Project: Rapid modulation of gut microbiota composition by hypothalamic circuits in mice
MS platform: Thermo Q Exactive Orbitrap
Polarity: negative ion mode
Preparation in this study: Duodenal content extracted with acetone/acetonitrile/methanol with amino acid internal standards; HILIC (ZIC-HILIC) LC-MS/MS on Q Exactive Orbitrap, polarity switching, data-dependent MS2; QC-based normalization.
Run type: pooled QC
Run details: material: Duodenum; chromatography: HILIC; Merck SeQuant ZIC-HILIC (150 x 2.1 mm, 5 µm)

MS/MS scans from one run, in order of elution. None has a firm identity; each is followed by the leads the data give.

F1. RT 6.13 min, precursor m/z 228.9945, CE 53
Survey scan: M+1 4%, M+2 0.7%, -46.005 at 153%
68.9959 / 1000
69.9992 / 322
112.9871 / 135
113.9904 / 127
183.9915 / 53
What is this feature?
Ion formula C4H3F6O4-; adduct and structure open. Likely class: Organooxygen compounds. A better scan would help confirm this.
Peak formulas, by exact mass: 68.9959 = CF3- (loss of C3H3F3O4)

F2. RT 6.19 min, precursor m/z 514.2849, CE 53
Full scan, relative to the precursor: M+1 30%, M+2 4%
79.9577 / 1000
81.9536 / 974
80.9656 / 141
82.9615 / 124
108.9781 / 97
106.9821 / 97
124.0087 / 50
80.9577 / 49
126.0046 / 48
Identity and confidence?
Likely Taurocholic acid, CC(CCC(=O)NCCS(=O)(=O)O)C1CCC2C3C(O)CC4CC(O)CCC4(C)C3CC(O)C12C or a close isomer (C26H45NO7S, [M-H]-). Likely class: Steroids and steroid derivatives.
Candidates for C26H45NO7S [M-H]-, with the chance of each: taurohyocholic acid, CC(CCC(=O)NCCS(=O)(=O)O)C1CCC2C3C(O)C(O)C4CC(O)CCC4(C)C3CCC12C: 7% | Taurocholic acid, CC(CCC(=O)NCCS(=O)(=O)O)C1CCC2C3C(O)CC4CC(O)CCC4(C)C3CC(O)C12C: 6% | CC(CCC(=O)NCCS(=O)(=O)O)C1CCC2C3(O)CCC4CC(O)CCC4(C)C3CC(O)C12C: 4% | not listed: 83%
Peak formulas, by exact mass: 126.0046 = CH4NO6- | 108.9781 = CHO6- | 80.9656 = HO3S-

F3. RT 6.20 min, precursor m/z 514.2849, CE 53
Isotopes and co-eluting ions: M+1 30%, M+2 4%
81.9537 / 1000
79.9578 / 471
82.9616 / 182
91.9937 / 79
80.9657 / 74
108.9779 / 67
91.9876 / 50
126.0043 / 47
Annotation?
Tentative composition C26H44NO7S-. Much of the strong signal is not assigned to this ion.

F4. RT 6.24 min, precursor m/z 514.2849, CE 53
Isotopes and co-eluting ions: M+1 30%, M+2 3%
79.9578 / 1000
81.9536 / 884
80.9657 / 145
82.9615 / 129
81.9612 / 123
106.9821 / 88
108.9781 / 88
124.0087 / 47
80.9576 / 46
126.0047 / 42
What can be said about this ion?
Likely Taurocholic acid, CC(CCC(=O)NCCS(=O)(=O)O)C1CCC2C3C(O)CC4CC(O)CCC4(C)C3CC(O)C12C or a close isomer (C26H45NO7S, [M-H]-). Likely class: Steroids and steroid derivatives.
Candidates for C26H45NO7S [M-H]-, with the chance of each: taurohyocholic acid, CC(CCC(=O)NCCS(=O)(=O)O)C1CCC2C3C(O)C(O)C4CC(O)CCC4(C)C3CCC12C: 7% | Taurocholic acid, CC(CCC(=O)NCCS(=O)(=O)O)C1CCC2C3C(O)CC4CC(O)CCC4(C)C3CC(O)C12C: 6% | CC(CCC(=O)NCCS(=O)(=O)O)C1CCC2C3(O)CCC4CC(O)CCC4(C)C3CC(O)C12C: 4% | not listed: 83%
Peak formulas, by exact mass: 126.0047 = CH4NO6- | 108.9781 = CHO6- | 80.9657 = HO3S-

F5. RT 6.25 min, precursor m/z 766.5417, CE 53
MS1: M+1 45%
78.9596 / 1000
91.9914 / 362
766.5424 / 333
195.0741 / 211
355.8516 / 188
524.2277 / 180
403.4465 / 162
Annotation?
Tentative composition C43H77NO8P-. A better scan would help confirm this.
Peak formulas, by exact mass: 766.5424 = C43H77NO8P- precursor | 78.9596 = O3P-

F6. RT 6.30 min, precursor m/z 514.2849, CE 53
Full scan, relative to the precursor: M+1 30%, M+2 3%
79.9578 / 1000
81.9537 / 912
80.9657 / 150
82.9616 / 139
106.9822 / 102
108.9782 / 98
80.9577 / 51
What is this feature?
Likely Taurocholic acid, CC(CCC(=O)NCCS(=O)(=O)O)C1CCC2C3C(O)CC4CC(O)CCC4(C)C3CC(O)C12C or a close isomer (C26H45NO7S, [M-H]-).

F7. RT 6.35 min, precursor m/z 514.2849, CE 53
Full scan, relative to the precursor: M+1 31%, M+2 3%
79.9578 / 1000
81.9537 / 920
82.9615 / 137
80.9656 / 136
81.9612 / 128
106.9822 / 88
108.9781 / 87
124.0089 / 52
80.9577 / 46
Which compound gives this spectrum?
Likely Taurocholic acid, CC(CCC(=O)NCCS(=O)(=O)O)C1CCC2C3C(O)CC4CC(O)CCC4(C)C3CC(O)C12C or a close isomer (C26H45NO7S, [M-H]-). Much of the strong signal is not assigned to this ion.

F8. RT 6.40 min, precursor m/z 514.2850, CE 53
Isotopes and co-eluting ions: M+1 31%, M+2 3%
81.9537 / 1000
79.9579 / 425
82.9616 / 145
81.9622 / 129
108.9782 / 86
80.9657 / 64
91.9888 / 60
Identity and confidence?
Tentative composition C26H44NO7S-. Much of the strong signal is not assigned to this ion.

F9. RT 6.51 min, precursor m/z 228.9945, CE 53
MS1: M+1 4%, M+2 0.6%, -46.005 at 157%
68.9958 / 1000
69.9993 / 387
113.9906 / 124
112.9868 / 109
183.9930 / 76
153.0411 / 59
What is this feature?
Ion formula C4H3F6O4-; adduct and structure open. A better scan would help confirm this.
Peak formulas, by exact mass: 68.9958 = CF3- (loss of C3H3F3O4)

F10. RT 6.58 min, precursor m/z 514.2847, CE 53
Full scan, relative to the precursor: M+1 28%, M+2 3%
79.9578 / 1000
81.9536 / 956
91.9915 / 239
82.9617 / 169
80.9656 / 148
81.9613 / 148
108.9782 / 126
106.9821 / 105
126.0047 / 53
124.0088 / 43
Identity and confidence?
Likely Taurocholic acid, CC(CCC(=O)NCCS(=O)(=O)O)C1CCC2C3C(O)CC4CC(O)CCC4(C)C3CC(O)C12C or a close isomer (C26H45NO7S, [M-H]-).

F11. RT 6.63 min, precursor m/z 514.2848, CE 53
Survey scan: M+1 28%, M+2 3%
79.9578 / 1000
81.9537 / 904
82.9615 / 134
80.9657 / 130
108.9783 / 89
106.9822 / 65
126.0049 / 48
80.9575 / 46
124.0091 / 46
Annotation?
Likely Taurocholic acid, CC(CCC(=O)NCCS(=O)(=O)O)C1CCC2C3C(O)CC4CC(O)CCC4(C)C3CC(O)C12C or a close isomer (C26H45NO7S, [M-H]-). Likely class: Steroids and steroid derivatives.
Candidates for C26H45NO7S [M-H]-, with the chance of each: taurohyocholic acid, CC(CCC(=O)NCCS(=O)(=O)O)C1CCC2C3C(O)C(O)C4CC(O)CCC4(C)C3CCC12C: 7% | Taurocholic acid, CC(CCC(=O)NCCS(=O)(=O)O)C1CCC2C3C(O)CC4CC(O)CCC4(C)C3CC(O)C12C: 6% | CC(CCC(=O)NCCS(=O)(=O)O)C1CCC2C3(O)CCC4CC(O)CCC4(C)C3CC(O)C12C: 4% | not listed: 83%
Peak formulas, by exact mass: 126.0049 = CH4NO6- | 108.9783 = CHO6- | 80.9657 = HO3S-

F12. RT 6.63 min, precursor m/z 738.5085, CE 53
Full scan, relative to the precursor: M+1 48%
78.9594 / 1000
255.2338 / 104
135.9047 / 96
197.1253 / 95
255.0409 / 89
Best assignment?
Tentative composition C41H73NO8P-.
Candidates for C41H74NO8P [M-H]-, with the chance of each: CCCCCC=CCC=CCC=CCC=CCCCC(=O)NCCOP(=O)(O)OCC(O)COC(=O)CCCCCCCCCCCCCCC: 12% | not listed: 88%
Peak formulas, by exact mass: 255.2338 = C16H31O2- | 78.9594 = O3P-

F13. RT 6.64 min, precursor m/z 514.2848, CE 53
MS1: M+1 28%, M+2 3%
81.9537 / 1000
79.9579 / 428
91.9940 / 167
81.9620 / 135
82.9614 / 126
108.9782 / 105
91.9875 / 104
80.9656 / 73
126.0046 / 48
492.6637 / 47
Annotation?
Tentative composition C26H44NO7S-. Much of the strong signal is not assigned to this ion.

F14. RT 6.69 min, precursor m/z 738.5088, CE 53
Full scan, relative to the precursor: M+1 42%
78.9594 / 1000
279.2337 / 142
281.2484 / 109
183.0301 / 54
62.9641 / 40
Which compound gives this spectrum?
Tentative composition C41H73NO8P-. A better scan would help confirm this.
Peak formulas, by exact mass: 281.2484 = C18H33O2- | 279.2337 = C18H31O2- | 183.0301 = C8H7O5- | 78.9594 = O3P-

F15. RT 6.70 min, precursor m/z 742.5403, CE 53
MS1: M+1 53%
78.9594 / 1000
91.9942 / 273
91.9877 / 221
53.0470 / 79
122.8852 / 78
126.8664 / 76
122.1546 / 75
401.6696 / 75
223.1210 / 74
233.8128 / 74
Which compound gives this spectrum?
Tentative composition C41H77NO8P-. A better scan would help confirm this.
Peak formulas, by exact mass: 78.9594 = O3P-

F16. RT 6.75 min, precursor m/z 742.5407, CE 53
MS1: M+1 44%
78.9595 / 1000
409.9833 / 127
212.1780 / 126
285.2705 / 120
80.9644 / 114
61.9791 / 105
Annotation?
Tentative composition C41H77NO8P-. A better scan would help confirm this.
Peak formulas, by exact mass: 78.9595 = O3P-

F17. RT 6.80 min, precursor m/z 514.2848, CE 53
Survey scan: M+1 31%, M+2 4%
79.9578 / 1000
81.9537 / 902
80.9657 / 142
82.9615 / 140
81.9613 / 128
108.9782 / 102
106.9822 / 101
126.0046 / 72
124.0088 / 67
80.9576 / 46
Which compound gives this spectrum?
Likely Taurocholic acid, CC(CCC(=O)NCCS(=O)(=O)O)C1CCC2C3C(O)CC4CC(O)CCC4(C)C3CC(O)C12C or a close isomer (C26H45NO7S, [M-H]-).

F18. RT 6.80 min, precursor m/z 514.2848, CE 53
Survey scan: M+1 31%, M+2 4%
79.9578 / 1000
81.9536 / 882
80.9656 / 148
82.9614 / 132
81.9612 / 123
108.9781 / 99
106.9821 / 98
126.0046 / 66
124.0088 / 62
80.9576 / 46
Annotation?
Likely Taurocholic acid, CC(CCC(=O)NCCS(=O)(=O)O)C1CCC2C3C(O)CC4CC(O)CCC4(C)C3CC(O)C12C or a close isomer (C26H45NO7S, [M-H]-).
Candidates for C26H45NO7S [M-H]-, with the chance of each: taurohyocholic acid, CC(CCC(=O)NCCS(=O)(=O)O)C1CCC2C3C(O)C(O)C4CC(O)CCC4(C)C3CCC12C: 7% | Taurocholic acid, CC(CCC(=O)NCCS(=O)(=O)O)C1CCC2C3C(O)CC4CC(O)CCC4(C)C3CC(O)C12C: 6% | CC(CCC(=O)NCCS(=O)(=O)O)C1CCC2C3(O)CCC4CC(O)CCC4(C)C3CC(O)C12C: 4% | not listed: 83%
Peak formulas, by exact mass: 126.0046 = CH4NO6- | 108.9781 = CHO6- | 80.9656 = HO3S-

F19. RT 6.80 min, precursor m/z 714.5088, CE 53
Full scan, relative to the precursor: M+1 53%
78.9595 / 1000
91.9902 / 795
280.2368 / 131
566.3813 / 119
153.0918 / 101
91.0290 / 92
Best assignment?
Formula candidates: C39H73NO8P- 0.40.

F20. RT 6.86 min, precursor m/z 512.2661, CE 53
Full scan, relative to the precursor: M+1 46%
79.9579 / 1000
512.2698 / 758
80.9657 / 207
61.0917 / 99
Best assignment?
Tentative composition C26H42NO7S-. Likely class: Steroids and steroid derivatives.
Peak formulas, by exact mass: 512.2698 = C26H42NO7S- precursor | 80.9657 = HO3S-

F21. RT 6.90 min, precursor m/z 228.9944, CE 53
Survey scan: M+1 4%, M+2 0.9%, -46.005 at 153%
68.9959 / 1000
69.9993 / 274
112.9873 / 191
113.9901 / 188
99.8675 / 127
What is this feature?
Ion formula C4H3F6O4-; adduct and structure open. Likely class: Organooxygen compounds. A better scan would help confirm this.
Peak formulas, by exact mass: 68.9959 = CF3- (loss of C3H3F3O4)

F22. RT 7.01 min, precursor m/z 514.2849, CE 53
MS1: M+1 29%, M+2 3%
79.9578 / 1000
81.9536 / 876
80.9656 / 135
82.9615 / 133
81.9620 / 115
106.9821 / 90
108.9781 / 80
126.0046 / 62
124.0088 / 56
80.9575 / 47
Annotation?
Likely Taurocholic acid, CC(CCC(=O)NCCS(=O)(=O)O)C1CCC2C3C(O)CC4CC(O)CCC4(C)C3CC(O)C12C or a close isomer (C26H45NO7S, [M-H]-). Likely class: Steroids and steroid derivatives.
Candidates for C26H45NO7S [M-H]-, with the chance of each: taurohyocholic acid, CC(CCC(=O)NCCS(=O)(=O)O)C1CCC2C3C(O)C(O)C4CC(O)CCC4(C)C3CCC12C: 7% | Taurocholic acid, CC(CCC(=O)NCCS(=O)(=O)O)C1CCC2C3C(O)CC4CC(O)CCC4(C)C3CC(O)C12C: 6% | CC(CCC(=O)NCCS(=O)(=O)O)C1CCC2C3(O)CCC4CC(O)CCC4(C)C3CC(O)C12C: 4% | not listed: 83%
Peak formulas, by exact mass: 126.0046 = CH4NO6- | 108.9781 = CHO6- | 80.9656 = HO3S-

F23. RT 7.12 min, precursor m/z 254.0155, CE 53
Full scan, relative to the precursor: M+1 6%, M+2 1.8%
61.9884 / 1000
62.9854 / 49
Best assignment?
Formula candidates: C7H12NO5S2- 0.12.

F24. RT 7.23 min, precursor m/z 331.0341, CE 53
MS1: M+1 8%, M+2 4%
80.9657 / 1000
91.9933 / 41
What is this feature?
Reads as inorganic or metal-containing ion. A better scan would help confirm this.

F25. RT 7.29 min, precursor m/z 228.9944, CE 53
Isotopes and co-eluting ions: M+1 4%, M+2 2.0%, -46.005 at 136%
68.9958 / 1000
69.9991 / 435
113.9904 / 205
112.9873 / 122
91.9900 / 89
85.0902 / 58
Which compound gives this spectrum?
Ion formula C4H3F6O4-; adduct and structure open. Likely class: Organooxygen compounds. A better scan would help confirm this.
Peak formulas, by exact mass: 68.9958 = CF3- (loss of C3H3F3O4)

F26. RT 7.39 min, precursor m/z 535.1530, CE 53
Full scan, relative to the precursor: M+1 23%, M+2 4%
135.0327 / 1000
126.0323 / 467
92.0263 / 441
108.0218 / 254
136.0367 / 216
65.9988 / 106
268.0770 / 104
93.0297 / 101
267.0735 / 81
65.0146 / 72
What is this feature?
Tentative composition C20H23N8O10-.
Candidates for C10H12N4O5 [2M-H]-, with the chance of each: Inosine, O=c1nc[nH]c2c1ncn2C1OC(CO)C(O)C1O: 30% | not listed: 70%
Peak formulas, by exact mass: 267.0735 = C10H11N4O5- | 135.0327 = C7H5NO2-• | 126.0323 = C6H6O3-• | 108.0218 = C6H4O2-• | 92.0263 = C4H2N3- | 65.9988 = C3NO- | 65.0146 = C3HN2-

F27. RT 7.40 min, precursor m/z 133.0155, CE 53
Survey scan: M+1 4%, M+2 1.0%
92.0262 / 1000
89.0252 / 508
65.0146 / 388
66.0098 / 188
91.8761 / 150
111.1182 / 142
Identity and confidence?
Tentative composition C5HN4O-. Much of the strong signal is not assigned to this ion.

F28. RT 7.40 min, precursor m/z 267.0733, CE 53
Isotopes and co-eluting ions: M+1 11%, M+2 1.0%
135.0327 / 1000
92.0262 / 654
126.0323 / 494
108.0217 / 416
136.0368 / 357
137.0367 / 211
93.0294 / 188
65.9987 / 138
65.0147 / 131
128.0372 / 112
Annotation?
[M-H]- of C10H12N4O5, probably Inosine, O=c1nc[nH]c2c1ncn2C1OC(CO)C(O)C1O. Likely class: Purine nucleosides.
Candidates for C10H12N4O5 [M-H]-, with the chance of each: Inosine, O=c1nc[nH]c2c1ncn2C1OC(CO)C(O)C1O: 71% | 2-(hydroxymethyl)-5-(7H-purin-6-yloxy)oxolane-3,4-diol, OCC1OC(Oc2ncnc3nc[nH]c23)C(O)C1O: 4% | not listed: 25%
Peak formulas, by exact mass: 135.0327 = C7H5NO2-• | 126.0323 = C6H6O3-• | 108.0217 = C6H4O2-• | 92.0262 = C4H2N3- (loss of C6H9NO5) | 65.9987 = C3NO- | 65.0147 = C3HN2-

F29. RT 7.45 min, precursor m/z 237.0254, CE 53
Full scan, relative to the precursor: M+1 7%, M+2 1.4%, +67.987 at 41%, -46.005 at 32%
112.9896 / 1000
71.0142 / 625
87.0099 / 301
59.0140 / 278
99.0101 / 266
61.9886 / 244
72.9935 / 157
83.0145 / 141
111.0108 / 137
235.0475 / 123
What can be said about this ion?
Tentative composition C7H9O9-. Another ion of the same compound would help confirm this.

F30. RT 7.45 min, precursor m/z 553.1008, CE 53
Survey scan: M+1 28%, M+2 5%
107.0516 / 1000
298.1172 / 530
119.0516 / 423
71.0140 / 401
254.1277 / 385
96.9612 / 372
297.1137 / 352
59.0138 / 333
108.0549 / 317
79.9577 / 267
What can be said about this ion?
Tentative composition C24H25O13S-.

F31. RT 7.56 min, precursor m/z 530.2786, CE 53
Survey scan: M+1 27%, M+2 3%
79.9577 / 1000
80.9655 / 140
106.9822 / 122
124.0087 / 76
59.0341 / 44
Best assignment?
C26H44NO8S-; most likely C26H45NO8S as [M-H]-. No structure assigned. Likely class: Steroids and steroid derivatives.
Peak formulas, by exact mass: 80.9655 = HO3S-

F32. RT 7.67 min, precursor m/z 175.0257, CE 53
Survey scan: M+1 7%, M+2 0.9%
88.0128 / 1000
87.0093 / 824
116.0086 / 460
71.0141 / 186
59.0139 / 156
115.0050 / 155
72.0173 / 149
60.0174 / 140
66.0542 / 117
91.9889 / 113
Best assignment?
Tentative composition C6H7O6-. Much of the strong signal is not assigned to this ion.

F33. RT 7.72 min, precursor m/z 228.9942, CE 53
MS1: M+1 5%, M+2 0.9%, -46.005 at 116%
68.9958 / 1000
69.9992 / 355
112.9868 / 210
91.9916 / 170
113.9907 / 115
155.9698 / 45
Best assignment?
Ion formula C4H3F6O4-; adduct and structure open. A better scan would help confirm this.
Peak formulas, by exact mass: 68.9958 = CF3- (loss of C3H3F3O4)

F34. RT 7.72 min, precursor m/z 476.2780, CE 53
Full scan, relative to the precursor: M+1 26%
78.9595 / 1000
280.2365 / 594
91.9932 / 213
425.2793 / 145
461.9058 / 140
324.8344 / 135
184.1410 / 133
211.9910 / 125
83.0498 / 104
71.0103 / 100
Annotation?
Ion formula C23H43NO7P-; adduct and structure open. A better scan would help confirm this.
